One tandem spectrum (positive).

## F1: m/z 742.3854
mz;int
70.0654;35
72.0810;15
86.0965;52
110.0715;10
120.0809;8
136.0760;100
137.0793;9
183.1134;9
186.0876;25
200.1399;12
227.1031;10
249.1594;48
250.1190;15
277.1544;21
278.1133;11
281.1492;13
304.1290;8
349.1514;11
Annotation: Fragments with one fitting formula: 120.0809 C8H10N+, 86.0965 C5H12N+, 72.0810 C4H10N+, 70.0654 C4H8N+. Possible markers: 86.0965 (leucine or isoleucine immonium), 70.0654 (proline immonium). Elutes at 2.5 min.

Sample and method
Source: Mus musculus
MS platform: Q-Exactive
Preparation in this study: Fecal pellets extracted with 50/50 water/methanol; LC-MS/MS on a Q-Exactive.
Sample: dose: 6 weeks; latitude and longitude as deposited: 32.84 N, 117.26 W; cage: 7; treatment: room air control; setting: On counter; medium: high-fat diet; extract: 50/50 water/methanol; genotype: LDLR knockout; material: feces; time: collection 11
Dataset: Mouse Fecal Metabolites
